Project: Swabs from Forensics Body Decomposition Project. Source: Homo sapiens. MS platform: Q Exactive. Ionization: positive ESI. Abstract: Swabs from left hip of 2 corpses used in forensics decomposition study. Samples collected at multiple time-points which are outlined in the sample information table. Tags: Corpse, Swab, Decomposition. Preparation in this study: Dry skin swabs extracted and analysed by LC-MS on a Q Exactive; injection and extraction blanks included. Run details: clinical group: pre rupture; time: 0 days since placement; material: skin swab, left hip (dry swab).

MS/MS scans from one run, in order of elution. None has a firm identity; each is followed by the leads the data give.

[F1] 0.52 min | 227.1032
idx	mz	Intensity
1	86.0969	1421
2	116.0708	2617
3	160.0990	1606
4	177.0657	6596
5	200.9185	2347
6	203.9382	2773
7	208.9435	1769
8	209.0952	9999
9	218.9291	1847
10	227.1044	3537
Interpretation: The ion is C10H15N2O4+. A better scan would help confirm this.

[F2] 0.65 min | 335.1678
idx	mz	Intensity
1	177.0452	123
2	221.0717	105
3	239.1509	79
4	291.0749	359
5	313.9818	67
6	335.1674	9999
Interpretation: The ion is C13H28NaO8+. Another ion of the same compound would help confirm this.

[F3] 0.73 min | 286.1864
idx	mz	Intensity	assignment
1	87.0454	2845
2	89.0602	9999	C4H9O2+
3	101.0599	7058	C5H9O2+
4	107.0716	2139
5	133.0861	3334
6	145.0859	4079	C7H13O3+
7	183.1154	3067
8	263.9075	1528
9	265.0081	1028
10	269.1586	8421
Interpretation: Ion formula probably C11H28NO7+. Another ion of the same compound would help confirm this. Estimated probability 0.71.

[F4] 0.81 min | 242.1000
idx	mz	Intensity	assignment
1	84.0448	1548	C4H6NO+
2	86.0968	2759	C5H12N+
3	89.0603	1614	C4H9O2+
4	105.0338	9999	C7H5O+
5	132.1018	2580
6	160.0965	2445	C7H14NO3+
7	197.1281	2044
8	218.9618	1106
9	219.9592	1063
10	242.1028	8573	C11H16NO5+ (precursor)
Interpretation: Ion formula probably C11H16NO5+. Estimated probability 0.78.

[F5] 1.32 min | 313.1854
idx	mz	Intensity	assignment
1	87.0445	1789	C4H7O2+
2	89.0602	9999	C4H9O2+
3	101.0600	2827	C5H9O2+
4	103.0393	7675	C4H7O3+
5	131.0702	1300	C6H11O3+
6	133.0859	5522
7	145.0858	1750	C7H13O3+
8	147.0652	1175	C6H11O4+
9	177.1120	1105
10	297.1541	2942	C12H25O8+
Interpretation: Ion formula probably C13H29O8+. Estimated probability 0.59.

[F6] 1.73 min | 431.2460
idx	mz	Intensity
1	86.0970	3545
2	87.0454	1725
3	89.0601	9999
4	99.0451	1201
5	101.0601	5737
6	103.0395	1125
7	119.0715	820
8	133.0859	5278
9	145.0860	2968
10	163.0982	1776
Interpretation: Small ions: 163.0982 C8H11N4+, 103.0395 C4H7O3+, 101.0601 C5H9O2+, 89.0601 C4H9O2+, 86.0970 C5H12N+. Commonly read as 89.0601 (polyethylene glycol unit), 86.0970 (leucine or isoleucine immonium), though other structures fit.

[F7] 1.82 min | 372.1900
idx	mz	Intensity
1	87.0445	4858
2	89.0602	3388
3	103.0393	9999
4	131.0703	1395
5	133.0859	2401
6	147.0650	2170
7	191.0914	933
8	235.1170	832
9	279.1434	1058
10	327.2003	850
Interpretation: Small ions: 103.0393 C4H7O3+, 89.0602 C4H9O2+, 87.0445 C4H7O2+. Commonly read as 89.0602 (polyethylene glycol unit), though other structures fit.

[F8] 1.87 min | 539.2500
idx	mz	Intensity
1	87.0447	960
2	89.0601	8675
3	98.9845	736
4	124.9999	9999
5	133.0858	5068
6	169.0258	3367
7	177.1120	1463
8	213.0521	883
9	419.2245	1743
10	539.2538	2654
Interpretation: Small ions: 89.0601 C4H9O2+, 87.0447 C4H7O2+. Commonly read as 89.0601 (polyethylene glycol unit), though other structures fit.
